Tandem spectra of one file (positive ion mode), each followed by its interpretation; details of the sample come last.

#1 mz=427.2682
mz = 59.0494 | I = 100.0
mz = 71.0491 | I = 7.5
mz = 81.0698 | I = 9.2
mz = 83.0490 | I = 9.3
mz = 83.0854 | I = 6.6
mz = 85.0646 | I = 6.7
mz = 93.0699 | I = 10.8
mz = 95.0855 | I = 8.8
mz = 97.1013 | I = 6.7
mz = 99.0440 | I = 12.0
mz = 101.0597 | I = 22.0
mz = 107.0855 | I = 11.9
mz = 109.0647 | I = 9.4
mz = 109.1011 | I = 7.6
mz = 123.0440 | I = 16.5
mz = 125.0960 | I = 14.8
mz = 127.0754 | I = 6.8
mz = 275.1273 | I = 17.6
Tentative formulas, best first: C23H39O7+ (94% of fragment height). If C23H39O7+: assigned ions: 127.0754 C7H11O2+, 125.0960 C8H13O+, 123.0440 C7H7O2+, 109.1011 C8H13+, 109.0647 C7H9O+, 107.0855 C8H11+, 101.0597 C5H9O2+, 99.0440 C5H7O2+, 97.1013 C7H13+, 95.0855 C7H11+, 93.0699 C7H9+, 85.0646 C5H9O+, 83.0854 C6H11+, 83.0490 C5H7O+, 81.0698 C6H9+, 71.0491 C4H7O+, 59.0494 C3H7O+. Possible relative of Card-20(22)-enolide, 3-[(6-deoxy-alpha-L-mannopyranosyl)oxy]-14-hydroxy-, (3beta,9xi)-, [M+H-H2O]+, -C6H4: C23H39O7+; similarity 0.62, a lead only. tR 4.6 min.

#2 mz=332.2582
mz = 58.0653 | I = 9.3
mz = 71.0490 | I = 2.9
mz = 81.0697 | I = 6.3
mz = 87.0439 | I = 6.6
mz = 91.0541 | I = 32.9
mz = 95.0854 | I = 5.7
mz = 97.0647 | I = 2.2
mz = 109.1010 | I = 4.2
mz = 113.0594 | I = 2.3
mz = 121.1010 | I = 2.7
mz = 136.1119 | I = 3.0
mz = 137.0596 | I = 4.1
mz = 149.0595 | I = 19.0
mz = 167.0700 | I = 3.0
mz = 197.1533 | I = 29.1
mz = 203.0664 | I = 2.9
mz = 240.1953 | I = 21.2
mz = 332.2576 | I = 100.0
Best ion formula, uncertain: C21H34NO2+. Estimated probability 0.76. tR 3.9 min.
Annotated peaks: 332.2576 precursor; 240.1953 C14H26NO2+; 197.1533 C12H21O2+; 149.0595 C9H9O2+; 137.0596 C8H9O2+; 136.1119 C9H14N+; 121.1010 C9H13+; 113.0594 C6H9O2+; 109.1010 C8H13+; 97.0647 C6H9O+; 95.0854 C7H11+; 91.0541 C7H7+; 87.0439 C4H7O2+; 81.0697 C6H9+; 71.0490 C4H7O+; 58.0653 C3H8N+

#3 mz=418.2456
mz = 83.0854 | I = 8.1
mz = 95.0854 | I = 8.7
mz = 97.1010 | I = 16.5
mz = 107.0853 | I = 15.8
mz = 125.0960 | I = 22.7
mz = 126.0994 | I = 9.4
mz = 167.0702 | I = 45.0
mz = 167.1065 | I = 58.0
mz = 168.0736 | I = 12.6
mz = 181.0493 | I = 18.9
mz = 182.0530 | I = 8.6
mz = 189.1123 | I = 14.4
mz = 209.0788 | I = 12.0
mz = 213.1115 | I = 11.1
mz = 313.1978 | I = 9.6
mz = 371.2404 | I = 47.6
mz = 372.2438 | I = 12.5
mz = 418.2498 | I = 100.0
Low-mass fragments fit 167.1065 C10H15O2+, 167.0702 C9H11O3+, 125.0960 C8H13O+, 107.0853 C8H11+, 97.1010 C7H13+, 95.0854 C7H11+, 83.0854 C6H11+. tR 4.8 min.

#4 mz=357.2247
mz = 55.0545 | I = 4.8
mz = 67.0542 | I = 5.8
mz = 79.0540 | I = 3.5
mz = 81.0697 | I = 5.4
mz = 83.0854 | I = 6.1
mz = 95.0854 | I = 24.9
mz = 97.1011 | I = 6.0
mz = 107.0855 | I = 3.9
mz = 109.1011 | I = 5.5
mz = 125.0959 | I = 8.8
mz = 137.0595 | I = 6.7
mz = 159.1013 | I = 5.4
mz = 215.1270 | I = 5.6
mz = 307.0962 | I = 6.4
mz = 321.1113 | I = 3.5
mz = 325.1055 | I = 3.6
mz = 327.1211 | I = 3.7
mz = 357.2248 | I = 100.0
Low-mass fragments fit 159.1013 C8H15O3+, 137.0595 C8H9O2+, 125.0959 C8H13O+, 109.1011 C8H13+, 107.0855 C8H11+, 97.1011 C7H13+, 95.0854 C7H11+, 83.0854 C6H11+, 81.0697 C6H9+, 79.0540 C6H7+, 67.0542 C5H7+, 55.0545 C4H7+. tR 4.6 min.

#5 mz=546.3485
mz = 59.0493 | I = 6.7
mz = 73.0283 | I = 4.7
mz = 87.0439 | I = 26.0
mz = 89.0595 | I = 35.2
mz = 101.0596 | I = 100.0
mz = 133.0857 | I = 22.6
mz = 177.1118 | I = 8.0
Low-mass fragments fit 133.0857 C6H13O3+, 101.0596 C5H9O2+, 89.0595 C4H9O2+, 87.0439 C4H7O2+, 59.0493 C3H7O+. Tentative formulas, best first: C24H52NO12+ (94% of fragment height). tR 4.0 min.

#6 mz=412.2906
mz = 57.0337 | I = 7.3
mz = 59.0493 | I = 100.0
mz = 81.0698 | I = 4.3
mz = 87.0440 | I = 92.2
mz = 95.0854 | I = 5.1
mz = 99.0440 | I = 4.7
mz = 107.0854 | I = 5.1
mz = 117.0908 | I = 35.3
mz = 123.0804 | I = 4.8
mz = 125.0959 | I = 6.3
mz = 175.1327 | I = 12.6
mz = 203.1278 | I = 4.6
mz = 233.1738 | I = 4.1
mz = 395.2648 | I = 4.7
Best ion formula, uncertain: C19H42NO8+. Estimated probability 0.66. tR 4.8 min.
Annotated peaks: 233.1738 C12H25O4+; 203.1278 C10H19O4+; 175.1327 C9H19O3+; 125.0959 C8H13O+; 123.0804 C8H11O+; 117.0908 C6H13O2+; 107.0854 C8H11+; 99.0440 C5H7O2+; 95.0854 C7H11+; 87.0440 C4H7O2+; 81.0698 C6H9+; 59.0493 C3H7O+; 57.0337 C3H5O+
Ranked candidates for C19H38O8 [M+NH4]+: CC(COC(C)COC(C)COC(C)COC(C)COC(C)CO)OC=O (in silico) 0.10; CC(O)COC(C)COC(C)COC(C)COC(C)COC(C)COC=O (in silico) 0.06; something else 0.84

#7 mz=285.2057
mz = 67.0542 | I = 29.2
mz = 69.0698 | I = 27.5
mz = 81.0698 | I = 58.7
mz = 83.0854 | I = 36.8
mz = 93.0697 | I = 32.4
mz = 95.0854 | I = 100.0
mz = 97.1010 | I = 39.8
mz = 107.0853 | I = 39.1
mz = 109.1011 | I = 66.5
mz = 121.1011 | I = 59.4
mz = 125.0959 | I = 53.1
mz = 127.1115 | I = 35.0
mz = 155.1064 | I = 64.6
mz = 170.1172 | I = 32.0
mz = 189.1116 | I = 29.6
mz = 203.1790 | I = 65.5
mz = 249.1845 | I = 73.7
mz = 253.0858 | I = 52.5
Neutral losses: 2 H2O to 249.1845. Low-mass fragments fit 155.1064 C9H15O2+, 127.1115 C8H15O+, 125.0959 C8H13O+, 121.1011 C9H13+, 109.1011 C8H13+, 107.0853 C8H11+, 97.1010 C7H13+, 95.0854 C7H11+, 93.0697 C7H9+, 83.0854 C6H11+, 81.0698 C6H9+, 69.0698 C5H9+, 67.0542 C5H7+. tR 5.0 min.

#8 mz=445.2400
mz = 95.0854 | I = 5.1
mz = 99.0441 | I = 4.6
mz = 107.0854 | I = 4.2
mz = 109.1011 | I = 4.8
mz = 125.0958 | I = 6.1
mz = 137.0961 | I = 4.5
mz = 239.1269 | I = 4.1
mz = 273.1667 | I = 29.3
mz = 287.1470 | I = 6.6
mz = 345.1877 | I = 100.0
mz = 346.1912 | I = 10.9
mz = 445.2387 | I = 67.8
Tentative formulas, best first: C26H37O4S+ (92% of fragment height); C20H38NaO9+ (89% of fragment height). If C26H37O4S+: main product ions: 345.1877 C21H29O2S+, 273.1667 C18H25S+, 239.1269 C13H19O4+, 137.0961 C9H13O+, 125.0958 C8H13O+, 109.1011 C8H13+, 107.0854 C8H11+, 99.0441 C5H7O2+, 95.0854 C7H11+. tR 4.9 min.

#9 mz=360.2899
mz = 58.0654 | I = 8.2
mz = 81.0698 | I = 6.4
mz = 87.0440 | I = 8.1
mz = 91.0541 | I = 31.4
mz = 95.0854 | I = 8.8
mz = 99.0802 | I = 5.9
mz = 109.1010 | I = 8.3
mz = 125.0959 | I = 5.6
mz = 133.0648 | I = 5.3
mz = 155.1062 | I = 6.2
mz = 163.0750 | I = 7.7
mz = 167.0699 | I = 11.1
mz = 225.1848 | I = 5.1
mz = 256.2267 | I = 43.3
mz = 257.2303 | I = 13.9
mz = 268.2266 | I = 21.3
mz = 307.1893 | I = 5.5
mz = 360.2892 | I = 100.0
Composition C23H38NO2+; not identified further. A better scan would help confirm this. Estimated probability 0.94. tR 4.9 min.
Annotated peaks: 360.2892 precursor; 268.2266 C16H30NO2+; 256.2267 C15H30NO2+; 225.1848 C14H25O2+; 163.0750 C10H11O2+; 155.1062 C9H15O2+; 133.0648 C9H9O+; 125.0959 C8H13O+; 109.1010 C8H13+; 99.0802 C6H11O+; 95.0854 C7H11+; 91.0541 C7H7+; 87.0440 C4H7O2+; 81.0698 C6H9+; 58.0654 C3H8N+

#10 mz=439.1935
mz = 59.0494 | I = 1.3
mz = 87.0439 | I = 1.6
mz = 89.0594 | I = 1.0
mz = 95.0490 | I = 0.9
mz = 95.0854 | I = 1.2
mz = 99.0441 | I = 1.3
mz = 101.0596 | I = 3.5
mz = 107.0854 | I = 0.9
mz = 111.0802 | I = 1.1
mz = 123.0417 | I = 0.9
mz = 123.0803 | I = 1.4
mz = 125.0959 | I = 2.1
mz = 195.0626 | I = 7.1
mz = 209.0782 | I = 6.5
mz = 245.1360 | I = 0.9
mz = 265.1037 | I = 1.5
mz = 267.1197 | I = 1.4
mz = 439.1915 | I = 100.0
C20H32NaO9+; most likely C20H32O9 as [M+Na]+. No structure assigned. Estimated probability 0.87. tR 4.3 min.
Annotated peaks: 439.1915 precursor; 267.1197 C12H20NaO5+; 265.1037 C12H18NaO5+; 245.1360 C10H22NaO5+; 209.0782 C9H14NaO4+; 195.0626 C8H12NaO4+; 125.0959 C8H13O+; 123.0803 C8H11O+; 123.0417 C5H8NaO2+; 111.0802 C7H11O+; 107.0854 C8H11+; 101.0596 C5H9O2+; 99.0441 C5H7O2+; 95.0854 C7H11+; 95.0490 C6H7O+; 89.0594 C4H9O2+; 87.0439 C4H7O2+; 59.0494 C3H7O+

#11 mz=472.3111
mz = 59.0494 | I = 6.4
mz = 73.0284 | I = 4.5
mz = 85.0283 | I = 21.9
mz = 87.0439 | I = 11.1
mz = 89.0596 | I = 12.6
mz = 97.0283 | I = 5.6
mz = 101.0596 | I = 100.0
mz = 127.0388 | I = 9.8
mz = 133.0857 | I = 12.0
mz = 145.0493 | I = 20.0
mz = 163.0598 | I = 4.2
C21H46NO10+; most likely C21H42O10 as [M+NH4]+. No structure assigned. Estimated probability 0.77. tR 4.1 min.
Annotated peaks: 163.0598 C6H11O5+; 145.0493 C6H9O4+; 133.0857 C6H13O3+; 127.0388 C6H7O3+; 101.0596 C5H9O2+; 97.0283 C5H5O2+; 89.0596 C4H9O2+; 87.0439 C4H7O2+; 85.0283 C4H5O2+; 73.0284 C3H5O2+; 59.0494 C3H7O+

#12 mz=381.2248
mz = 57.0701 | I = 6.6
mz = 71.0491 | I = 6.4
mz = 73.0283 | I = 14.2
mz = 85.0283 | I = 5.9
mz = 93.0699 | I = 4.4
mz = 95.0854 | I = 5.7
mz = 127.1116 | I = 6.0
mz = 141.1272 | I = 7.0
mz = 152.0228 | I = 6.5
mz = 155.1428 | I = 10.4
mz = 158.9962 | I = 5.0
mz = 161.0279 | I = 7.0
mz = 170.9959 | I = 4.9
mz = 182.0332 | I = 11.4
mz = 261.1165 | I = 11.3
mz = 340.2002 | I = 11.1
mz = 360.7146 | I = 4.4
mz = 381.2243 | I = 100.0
Low-mass fragments fit 155.1428 C10H19O+, 141.1272 C9H17O+, 127.1116 C8H15O+, 95.0854 C7H11+, 93.0699 C7H9+, 85.0283 C4H5O2+, 73.0283 C3H5O2+, 71.0491 C4H7O+, 57.0701 C4H9+. tR 5.1 min.

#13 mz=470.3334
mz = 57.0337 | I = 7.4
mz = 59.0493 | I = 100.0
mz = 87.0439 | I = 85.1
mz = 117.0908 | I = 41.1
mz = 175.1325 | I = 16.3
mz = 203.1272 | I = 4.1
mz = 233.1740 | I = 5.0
Best ion formula, uncertain: C22H48NO9+. Estimated probability 0.72. tR 5.1 min.
Annotated peaks: 233.1740 C12H25O4+; 203.1272 C10H19O4+; 175.1325 C9H19O3+; 117.0908 C6H13O2+; 87.0439 C4H7O2+; 59.0493 C3H7O+; 57.0337 C3H5O+

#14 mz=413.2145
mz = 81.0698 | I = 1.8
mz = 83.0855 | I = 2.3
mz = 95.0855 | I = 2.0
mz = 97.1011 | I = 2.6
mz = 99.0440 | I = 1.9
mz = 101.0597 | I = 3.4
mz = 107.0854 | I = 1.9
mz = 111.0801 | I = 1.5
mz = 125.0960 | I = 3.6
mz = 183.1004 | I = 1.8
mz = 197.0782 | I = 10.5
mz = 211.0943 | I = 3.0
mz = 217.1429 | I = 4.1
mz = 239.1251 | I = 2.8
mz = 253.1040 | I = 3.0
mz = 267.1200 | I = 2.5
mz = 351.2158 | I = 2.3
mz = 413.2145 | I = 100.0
C19H34NaO8+; most likely C19H34O8 as [M+Na]+. No structure assigned. Estimated probability 0.82. tR 4.3 min.
Annotated peaks: 413.2145 precursor; 267.1200 C12H20NaO5+; 253.1040 C11H18NaO5+; 239.1251 C11H20NaO4+; 217.1429 C11H21O4+; 211.0943 C9H16NaO4+; 197.0782 C8H14NaO4+; 183.1004 C10H15O3+; 125.0960 C8H13O+; 111.0801 C7H11O+; 107.0854 C8H11+; 101.0597 C5H9O2+; 99.0440 C5H7O2+; 97.1011 C7H13+; 95.0855 C7H11+; 83.0855 C6H11+; 81.0698 C6H9+

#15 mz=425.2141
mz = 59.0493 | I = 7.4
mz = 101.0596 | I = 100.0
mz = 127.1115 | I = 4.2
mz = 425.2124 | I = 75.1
C20H34NaO8+; most likely C20H34O8 as [M+Na]+. No structure assigned. Estimated probability 0.75. tR 4.9 min.
Annotated peaks: 425.2124 precursor; 127.1115 C8H15O+; 101.0596 C5H9O2+; 59.0493 C3H7O+
Ranked candidates for C20H34O8 [M+Na]+: Botcinolide, CCCCC(O)C=CC(=O)OC1C(C)OC(=O)C(C)C(O)C(C)(O)C(O)C1C 0.22; something else 0.78

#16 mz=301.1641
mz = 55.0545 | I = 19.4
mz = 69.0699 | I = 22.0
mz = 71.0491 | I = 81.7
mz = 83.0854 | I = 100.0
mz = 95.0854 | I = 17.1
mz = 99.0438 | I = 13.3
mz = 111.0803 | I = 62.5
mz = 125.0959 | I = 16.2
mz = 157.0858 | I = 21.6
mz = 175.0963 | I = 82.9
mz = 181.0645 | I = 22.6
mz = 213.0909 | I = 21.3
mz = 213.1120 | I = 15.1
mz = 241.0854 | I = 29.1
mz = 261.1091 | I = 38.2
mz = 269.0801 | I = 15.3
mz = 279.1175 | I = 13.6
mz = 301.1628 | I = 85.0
C15H25O6+; most likely C15H24O6 as [M+H]+. No structure assigned. A better scan would help confirm this. Estimated probability 0.75. tR 4.4 min.
Annotated peaks: 301.1628 precursor; 213.1120 C11H17O4+; 213.0909 C14H13O2+; 175.0963 C8H15O4+; 157.0858 C8H13O3+; 125.0959 C8H13O+; 111.0803 C7H11O+; 99.0438 C5H7O2+; 95.0854 C7H11+; 83.0854 C6H11+; 71.0491 C4H7O+; 69.0699 C5H9+; 55.0545 C4H7+

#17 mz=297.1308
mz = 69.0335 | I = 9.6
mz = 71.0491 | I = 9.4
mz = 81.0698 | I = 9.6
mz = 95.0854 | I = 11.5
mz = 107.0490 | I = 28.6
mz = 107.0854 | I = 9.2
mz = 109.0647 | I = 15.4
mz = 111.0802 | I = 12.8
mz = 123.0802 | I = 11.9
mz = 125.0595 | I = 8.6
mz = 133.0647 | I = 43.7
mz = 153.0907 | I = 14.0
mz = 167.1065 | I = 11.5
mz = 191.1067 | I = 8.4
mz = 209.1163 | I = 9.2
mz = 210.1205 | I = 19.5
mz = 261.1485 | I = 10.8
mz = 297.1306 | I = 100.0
C13H22NaO6+; most likely C13H22O6 as [M+Na]+. No structure assigned. Another ion of the same compound would help confirm this. Estimated probability 0.74. tR 4.2 min.
Annotated peaks: 297.1306 precursor; 209.1163 C12H17O3+; 191.1067 C12H15O2+; 167.1065 C10H15O2+; 153.0907 C9H13O2+; 133.0647 C9H9O+; 125.0595 C7H9O2+; 123.0802 C8H11O+; 111.0802 C7H11O+; 109.0647 C7H9O+; 107.0854 C8H11+; 107.0490 C7H7O+; 95.0854 C7H11+; 81.0698 C6H9+; 71.0491 C4H7O+; 69.0335 C4H5O+

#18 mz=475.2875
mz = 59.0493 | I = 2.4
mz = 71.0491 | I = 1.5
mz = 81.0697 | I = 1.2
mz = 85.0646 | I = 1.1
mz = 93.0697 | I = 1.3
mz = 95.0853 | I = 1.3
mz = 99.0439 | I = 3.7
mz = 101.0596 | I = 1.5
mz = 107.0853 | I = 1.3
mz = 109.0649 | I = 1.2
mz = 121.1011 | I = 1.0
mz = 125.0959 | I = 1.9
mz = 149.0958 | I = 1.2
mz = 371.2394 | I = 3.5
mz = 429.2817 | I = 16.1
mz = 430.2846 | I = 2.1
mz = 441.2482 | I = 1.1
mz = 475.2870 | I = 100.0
Best ion formula, uncertain: C22H44NaO9+. Another ion of the same compound would help confirm this. Estimated probability 0.66. tR 5.2 min.
Annotated peaks: 475.2870 precursor; 429.2817 C21H42NaO7+; 371.2394 C18H36NaO6+; 149.0958 C10H13O+; 125.0959 C8H13O+; 121.1011 C9H13+; 109.0649 C7H9O+; 107.0853 C8H11+; 101.0596 C5H9O2+; 99.0439 C5H7O2+; 95.0853 C7H11+; 93.0697 C7H9+; 85.0646 C5H9O+; 81.0697 C6H9+; 71.0491 C4H7O+; 59.0493 C3H7O+

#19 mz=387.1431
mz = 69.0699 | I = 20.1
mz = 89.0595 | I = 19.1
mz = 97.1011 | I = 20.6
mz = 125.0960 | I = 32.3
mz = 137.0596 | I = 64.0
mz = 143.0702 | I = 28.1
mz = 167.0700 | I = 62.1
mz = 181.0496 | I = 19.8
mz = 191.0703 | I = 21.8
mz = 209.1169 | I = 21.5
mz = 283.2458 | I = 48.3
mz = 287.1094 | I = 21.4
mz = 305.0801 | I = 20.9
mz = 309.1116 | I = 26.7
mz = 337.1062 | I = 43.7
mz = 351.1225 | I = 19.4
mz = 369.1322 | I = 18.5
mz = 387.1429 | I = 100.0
C21H23O7+; most likely C21H22O7 as [M+H]+. No structure assigned. Estimated probability 0.79. tR 4.4 min.
Annotated peaks: 387.1429 precursor; 369.1322 C21H21O6+; 351.1225 C21H19O5+; 337.1062 C20H17O5+; 309.1116 C19H17O4+; 305.0801 C19H13O4+; 209.1169 C12H17O3+; 191.0703 C11H11O3+; 181.0496 C9H9O4+; 167.0700 C9H11O3+; 143.0702 C7H11O3+; 137.0596 C8H9O2+; 125.0960 C8H13O+; 97.1011 C7H13+; 89.0595 C4H9O2+; 69.0699 C5H9+
Ranked candidates for C21H22O7 [M+H]+: COc1cc(C2Oc3c(OC)cc(C=CC=O)cc3C2CO)cc(OC)c1O 0.14; something else 0.86

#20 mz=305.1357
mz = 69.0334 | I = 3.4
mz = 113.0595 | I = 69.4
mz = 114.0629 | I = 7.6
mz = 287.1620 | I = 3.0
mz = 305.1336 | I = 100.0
Low-mass fragments fit 113.0595 C6H9O2+. Tentative formulas, best first: C15H22NaO5+ (83% of fragment height). tR 3.8 min.

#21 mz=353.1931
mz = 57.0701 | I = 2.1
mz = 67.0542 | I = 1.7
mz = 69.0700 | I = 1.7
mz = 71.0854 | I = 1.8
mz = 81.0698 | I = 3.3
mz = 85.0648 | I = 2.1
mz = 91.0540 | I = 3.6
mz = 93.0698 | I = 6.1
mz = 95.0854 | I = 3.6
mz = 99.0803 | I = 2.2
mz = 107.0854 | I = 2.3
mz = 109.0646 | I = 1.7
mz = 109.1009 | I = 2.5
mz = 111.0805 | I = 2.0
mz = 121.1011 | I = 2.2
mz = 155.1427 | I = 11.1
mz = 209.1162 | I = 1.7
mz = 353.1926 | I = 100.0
Best ion formula, uncertain: C17H30NaO6+. Another ion of the same compound would help confirm this. Estimated probability 0.87. tR 5.2 min.
Annotated peaks: 353.1926 precursor; 209.1162 C12H17O3+; 155.1427 C10H19O+; 121.1011 C9H13+; 111.0805 C7H11O+; 109.1009 C8H13+; 109.0646 C7H9O+; 107.0854 C8H11+; 99.0803 C6H11O+; 95.0854 C7H11+; 93.0698 C7H9+; 91.0540 C7H7+; 85.0648 C5H9O+; 81.0698 C6H9+; 71.0854 C5H11+; 69.0700 C5H9+; 67.0542 C5H7+; 57.0701 C4H9+

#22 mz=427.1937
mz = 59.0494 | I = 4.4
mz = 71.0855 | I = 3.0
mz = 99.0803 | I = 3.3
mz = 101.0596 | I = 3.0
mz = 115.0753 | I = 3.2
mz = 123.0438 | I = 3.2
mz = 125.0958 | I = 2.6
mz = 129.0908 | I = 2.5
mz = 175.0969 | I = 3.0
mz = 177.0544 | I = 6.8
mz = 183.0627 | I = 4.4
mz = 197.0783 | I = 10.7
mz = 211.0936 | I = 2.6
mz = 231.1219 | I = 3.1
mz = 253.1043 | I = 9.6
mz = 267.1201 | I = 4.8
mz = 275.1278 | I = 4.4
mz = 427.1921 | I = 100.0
Best ion formula, uncertain: C19H32NaO9+. tR 4.3 min.
Annotated peaks: 427.1921 precursor; 275.1278 C16H19O4+; 267.1201 C12H20NaO5+; 253.1043 C11H18NaO5+; 231.1219 C11H19O5+; 211.0936 C9H16NaO4+; 197.0783 C8H14NaO4+; 183.0627 C7H12NaO4+; 177.0544 C10H9O3+; 175.0969 C8H15O4+; 129.0908 C7H13O2+; 125.0958 C8H13O+; 123.0438 C7H7O2+; 115.0753 C6H11O2+; 101.0596 C5H9O2+; 99.0803 C6H11O+; 71.0855 C5H11+; 59.0494 C3H7O+

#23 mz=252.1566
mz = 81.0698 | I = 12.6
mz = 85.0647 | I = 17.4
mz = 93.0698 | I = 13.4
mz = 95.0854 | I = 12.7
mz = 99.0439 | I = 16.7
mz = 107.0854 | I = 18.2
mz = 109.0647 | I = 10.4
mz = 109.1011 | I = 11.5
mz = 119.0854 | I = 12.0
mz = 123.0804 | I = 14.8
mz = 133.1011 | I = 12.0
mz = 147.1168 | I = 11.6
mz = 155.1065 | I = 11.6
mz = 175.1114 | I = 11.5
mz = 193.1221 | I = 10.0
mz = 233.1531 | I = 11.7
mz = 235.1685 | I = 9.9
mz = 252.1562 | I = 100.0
C12H23NNaO3+; most likely C12H23NO3 as [M+Na]+. No structure assigned. Likely class: Fatty Acyls. Another ion of the same compound would help confirm this. Estimated probability 0.88. tR 4.2 min.
Annotated peaks: 252.1562 precursor; 193.1221 C12H17O2+; 175.1114 C12H15O+; 155.1065 C9H15O2+; 147.1168 C11H15+; 133.1011 C10H13+; 123.0804 C8H11O+; 119.0854 C9H11+; 109.1011 C8H13+; 109.0647 C7H9O+; 107.0854 C8H11+; 99.0439 C5H7O2+; 95.0854 C7H11+; 93.0698 C7H9+; 85.0647 C5H9O+; 81.0698 C6H9+

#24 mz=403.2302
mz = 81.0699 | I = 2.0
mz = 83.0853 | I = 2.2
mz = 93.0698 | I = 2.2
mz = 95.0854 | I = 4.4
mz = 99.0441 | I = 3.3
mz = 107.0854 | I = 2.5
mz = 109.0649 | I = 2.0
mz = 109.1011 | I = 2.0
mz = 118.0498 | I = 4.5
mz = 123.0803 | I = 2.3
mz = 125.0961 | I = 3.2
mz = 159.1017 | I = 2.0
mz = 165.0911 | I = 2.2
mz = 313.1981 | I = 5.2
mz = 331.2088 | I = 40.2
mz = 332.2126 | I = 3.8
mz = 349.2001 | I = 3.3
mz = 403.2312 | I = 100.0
C18H36NaO8+; most likely C18H36O8 as [M+Na]+. No structure assigned. A better scan would help confirm this. Estimated probability 0.89. tR 4.1 min.
Annotated peaks: 403.2312 precursor; 331.2088 C15H32NaO6+; 313.1981 C15H30NaO5+; 165.0911 C10H13O2+; 159.1017 C8H15O3+; 125.0961 C8H13O+; 123.0803 C8H11O+; 109.1011 C8H13+; 109.0649 C7H9O+; 107.0854 C8H11+; 99.0441 C5H7O2+; 95.0854 C7H11+; 93.0698 C7H9+; 83.0853 C6H11+; 81.0699 C6H9+
Ranked candidates for C18H36O8 [M+Na]+: CCC(C)COCCOCCOCCOCCOCCOCCC(=O)O 0.27; CCCCCOCCOCCOCCOCCOCCOCCC(=O)O 0.24; something else 0.49

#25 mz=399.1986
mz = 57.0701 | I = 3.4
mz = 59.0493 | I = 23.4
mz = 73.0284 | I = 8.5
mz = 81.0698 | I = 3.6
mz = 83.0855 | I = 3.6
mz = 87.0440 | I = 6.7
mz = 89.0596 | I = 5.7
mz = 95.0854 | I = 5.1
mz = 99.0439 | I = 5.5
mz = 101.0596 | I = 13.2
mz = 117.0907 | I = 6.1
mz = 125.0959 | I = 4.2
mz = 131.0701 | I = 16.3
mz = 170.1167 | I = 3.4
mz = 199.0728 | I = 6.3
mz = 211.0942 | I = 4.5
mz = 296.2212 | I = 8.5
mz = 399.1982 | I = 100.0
Best ion formula, uncertain: C18H32NaO8+. Another ion of the same compound would help confirm this. Estimated probability 0.64. tR 4.1 min.
Annotated peaks: 399.1982 precursor; 211.0942 C9H16NaO4+; 131.0701 C6H11O3+; 125.0959 C8H13O+; 117.0907 C6H13O2+; 101.0596 C5H9O2+; 99.0439 C5H7O2+; 95.0854 C7H11+; 89.0596 C4H9O2+; 87.0440 C4H7O2+; 83.0855 C6H11+; 81.0698 C6H9+; 73.0284 C3H5O2+; 59.0493 C3H7O+; 57.0701 C4H9+

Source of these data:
Source given for the study: built environment
Acquired on: Q Exactive
Sample metadata: material: metal surface swab; setting: office building; method: C18 positive ESI Q Exactive Plus; surface location: building_door_handle; extract: 50% ethanol
Dataset: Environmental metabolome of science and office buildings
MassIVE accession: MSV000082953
